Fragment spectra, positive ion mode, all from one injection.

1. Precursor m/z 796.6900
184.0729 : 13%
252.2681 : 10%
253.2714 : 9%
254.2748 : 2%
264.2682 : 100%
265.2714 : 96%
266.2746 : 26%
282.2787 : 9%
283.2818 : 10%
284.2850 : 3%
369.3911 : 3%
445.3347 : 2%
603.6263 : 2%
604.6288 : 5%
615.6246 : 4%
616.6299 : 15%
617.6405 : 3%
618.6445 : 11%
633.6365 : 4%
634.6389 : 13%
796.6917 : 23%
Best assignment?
Ion formula probably C48H92NO7+. The selected precursor is its M+2 isotope peak. It comes off at 3831 s.

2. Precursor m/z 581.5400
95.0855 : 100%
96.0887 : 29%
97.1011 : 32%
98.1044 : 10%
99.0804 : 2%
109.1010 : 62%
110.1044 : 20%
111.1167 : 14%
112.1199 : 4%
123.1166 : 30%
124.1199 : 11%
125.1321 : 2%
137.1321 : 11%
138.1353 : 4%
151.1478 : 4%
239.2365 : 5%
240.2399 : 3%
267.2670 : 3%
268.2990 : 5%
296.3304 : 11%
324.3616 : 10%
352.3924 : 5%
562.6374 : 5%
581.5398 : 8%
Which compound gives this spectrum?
Low-mass fragments fit 137.1321 C10H17+, 123.1166 C9H15+, 111.1167 C8H15+, 109.1010 C8H13+, 97.1011 C7H13+, 95.0855 C7H11+. Formula: undetermined. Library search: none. It comes off at 3834 s.

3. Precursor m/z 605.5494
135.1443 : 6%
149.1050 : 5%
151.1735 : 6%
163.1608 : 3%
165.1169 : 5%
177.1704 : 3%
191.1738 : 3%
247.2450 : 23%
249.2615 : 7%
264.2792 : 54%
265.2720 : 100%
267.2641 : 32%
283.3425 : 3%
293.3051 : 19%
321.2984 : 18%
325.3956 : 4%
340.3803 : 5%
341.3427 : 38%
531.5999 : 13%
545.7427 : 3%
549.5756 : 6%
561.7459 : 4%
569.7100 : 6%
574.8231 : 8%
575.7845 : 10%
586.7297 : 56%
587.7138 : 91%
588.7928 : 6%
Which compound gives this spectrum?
Ion formula probably C39H73O4+. It comes off at 3837 s.

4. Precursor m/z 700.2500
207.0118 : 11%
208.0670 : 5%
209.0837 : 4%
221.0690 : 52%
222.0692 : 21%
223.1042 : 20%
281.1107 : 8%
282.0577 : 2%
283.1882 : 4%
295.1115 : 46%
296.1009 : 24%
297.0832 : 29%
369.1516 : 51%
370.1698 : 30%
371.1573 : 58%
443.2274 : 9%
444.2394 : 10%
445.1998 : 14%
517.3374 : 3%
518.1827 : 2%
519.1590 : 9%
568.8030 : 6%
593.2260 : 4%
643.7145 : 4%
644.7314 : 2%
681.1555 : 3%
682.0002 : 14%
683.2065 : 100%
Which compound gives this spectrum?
Likely siloxane background ion. This scan alone may not settle the call. Confidence 0.93. It comes off at 3838 s.

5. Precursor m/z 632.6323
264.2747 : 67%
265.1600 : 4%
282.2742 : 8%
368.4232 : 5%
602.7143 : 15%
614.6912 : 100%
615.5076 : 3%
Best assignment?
Ion formula C42H82NO2+; adduct and structure open. This scan alone may not settle the call. Much of the strong signal is not assigned to this ion. It comes off at 3840 s.

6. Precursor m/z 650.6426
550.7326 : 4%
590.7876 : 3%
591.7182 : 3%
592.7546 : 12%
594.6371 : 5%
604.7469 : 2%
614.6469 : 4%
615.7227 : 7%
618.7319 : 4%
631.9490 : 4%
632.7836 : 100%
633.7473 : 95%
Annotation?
Ion formula probably C42H84NO3+. This scan alone may not settle the call. Much of the strong signal is not assigned to this ion. It comes off at 3842 s.

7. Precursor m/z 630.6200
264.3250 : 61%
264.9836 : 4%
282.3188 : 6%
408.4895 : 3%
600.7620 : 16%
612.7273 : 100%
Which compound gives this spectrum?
Likely inorganic or metal-containing ion. Confidence 0.80. It comes off at 3844 s.

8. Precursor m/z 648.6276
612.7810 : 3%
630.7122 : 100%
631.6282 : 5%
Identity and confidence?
Ion formula probably C42H82NO3+. Much of the strong signal is not assigned to this ion. It comes off at 3845 s.

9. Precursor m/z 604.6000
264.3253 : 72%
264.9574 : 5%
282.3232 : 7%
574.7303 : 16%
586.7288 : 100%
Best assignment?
Ion formula C40H78NO2+; adduct and structure open. This scan alone may not settle the call. Much of the strong signal is not assigned to this ion. It comes off at 3845 s.

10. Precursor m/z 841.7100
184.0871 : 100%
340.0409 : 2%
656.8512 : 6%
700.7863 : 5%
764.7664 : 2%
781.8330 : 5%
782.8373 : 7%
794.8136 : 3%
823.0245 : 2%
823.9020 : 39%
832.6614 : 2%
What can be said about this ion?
Likely formula C49H97N2O6P ([M+H]+, ion C49H98N2O6P+). Likely class: Sphingolipids. This scan alone may not settle the call. Confidence 0.84. It comes off at 3846 s.

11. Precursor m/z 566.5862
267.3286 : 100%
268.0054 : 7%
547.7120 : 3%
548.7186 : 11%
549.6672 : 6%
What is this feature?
Ion formula probably C37H76NO2+. This scan alone may not settle the call. Much of the strong signal is not assigned to this ion. It comes off at 3848 s.

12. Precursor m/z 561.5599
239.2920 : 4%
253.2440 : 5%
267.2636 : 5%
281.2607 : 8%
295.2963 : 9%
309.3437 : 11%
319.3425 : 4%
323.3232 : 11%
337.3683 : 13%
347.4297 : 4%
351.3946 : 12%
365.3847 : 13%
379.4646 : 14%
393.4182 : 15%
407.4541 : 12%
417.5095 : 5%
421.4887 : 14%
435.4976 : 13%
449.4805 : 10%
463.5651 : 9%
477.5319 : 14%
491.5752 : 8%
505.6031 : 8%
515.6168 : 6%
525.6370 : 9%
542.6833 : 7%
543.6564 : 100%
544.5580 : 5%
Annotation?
Ion formula probably C38H73O2+. This scan alone may not settle the call. Much of the strong signal is not assigned to this ion. It comes off at 3851 s.

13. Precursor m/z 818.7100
124.9996 : 4% C2H6O4P+
184.0730 : 100% C5H15NO4P+
185.0766 : 30%
186.0772 : 20%
What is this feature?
Ion formula probably C46H97N3O6P+. This scan alone may not settle the call. Confidence 0.61. It comes off at 3864 s.

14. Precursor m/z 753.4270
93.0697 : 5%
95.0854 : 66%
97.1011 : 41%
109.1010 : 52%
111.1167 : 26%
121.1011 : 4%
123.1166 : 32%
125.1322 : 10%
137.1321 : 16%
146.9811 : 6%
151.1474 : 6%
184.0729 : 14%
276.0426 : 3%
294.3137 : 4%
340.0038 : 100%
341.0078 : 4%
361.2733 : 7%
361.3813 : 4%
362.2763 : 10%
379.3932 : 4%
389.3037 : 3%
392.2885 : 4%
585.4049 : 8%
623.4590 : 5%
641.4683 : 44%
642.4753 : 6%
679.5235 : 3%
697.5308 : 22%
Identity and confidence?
Low-mass fragments fit 137.1321 C10H17+, 125.1322 C9H17+, 123.1166 C9H15+, 111.1167 C8H15+, 109.1010 C8H13+, 97.1011 C7H13+, 95.0854 C7H11+, 93.0697 C7H9+. Formula: undetermined. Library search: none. It comes off at 3864 s.

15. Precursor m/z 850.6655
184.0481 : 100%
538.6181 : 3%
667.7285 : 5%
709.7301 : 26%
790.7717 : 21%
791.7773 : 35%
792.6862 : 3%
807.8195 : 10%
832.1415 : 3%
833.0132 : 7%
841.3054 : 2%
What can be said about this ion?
Tentatively the lipid PC 42:3 (C50H94NO8P, [M+H-H2O]+). This scan alone may not settle the call. Confidence 0.69. It comes off at 3867 s.

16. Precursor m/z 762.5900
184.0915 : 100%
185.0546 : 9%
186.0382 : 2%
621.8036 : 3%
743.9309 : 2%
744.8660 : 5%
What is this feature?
Ion formula probably C42H83NO8P+. The selected precursor is its M+2 isotope peak. It comes off at 3875 s.

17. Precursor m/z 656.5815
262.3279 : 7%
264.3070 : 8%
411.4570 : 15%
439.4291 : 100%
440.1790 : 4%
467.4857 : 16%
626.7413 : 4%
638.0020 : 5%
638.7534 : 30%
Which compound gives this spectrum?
Ion formula C39H78NO6+; adduct and structure open. This scan alone may not settle the call. Much of the strong signal is not assigned to this ion. It comes off at 3876 s.

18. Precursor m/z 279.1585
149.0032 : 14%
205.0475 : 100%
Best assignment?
Ion formula C16H23O4+; adduct and structure open. This scan alone may not settle the call. Much of the strong signal is not assigned to this ion. It comes off at 3885 s.

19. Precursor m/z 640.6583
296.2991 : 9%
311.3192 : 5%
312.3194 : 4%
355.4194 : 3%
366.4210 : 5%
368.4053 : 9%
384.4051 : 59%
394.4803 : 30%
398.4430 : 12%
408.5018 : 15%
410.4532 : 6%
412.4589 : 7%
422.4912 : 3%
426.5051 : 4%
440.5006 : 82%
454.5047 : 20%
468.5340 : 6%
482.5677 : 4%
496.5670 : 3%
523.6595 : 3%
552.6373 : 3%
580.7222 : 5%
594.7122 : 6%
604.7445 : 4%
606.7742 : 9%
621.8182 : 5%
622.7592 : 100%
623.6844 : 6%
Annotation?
Ion formula probably C41H86NO3+. This scan alone may not settle the call. Much of the strong signal is not assigned to this ion. It comes off at 3896 s.

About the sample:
Organism or sample type: Homo sapiens
Instrument: LTQ Orbitrap Velos
Preparation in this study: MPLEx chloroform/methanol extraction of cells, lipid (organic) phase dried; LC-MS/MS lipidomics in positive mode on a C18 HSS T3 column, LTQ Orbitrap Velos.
Study design: Lipidomics of primary human lung fibroblasts infected with recombinant MERS coronavirus (icMERS-CoV) or mock-infected, sampled over a 0 to 48 h time course. The design aims to capture host lipid responses to infection.
Time: 48 h
Treatment: icMERS-CoV infection
Method: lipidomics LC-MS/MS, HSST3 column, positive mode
Material: primary lung fibroblasts
Study: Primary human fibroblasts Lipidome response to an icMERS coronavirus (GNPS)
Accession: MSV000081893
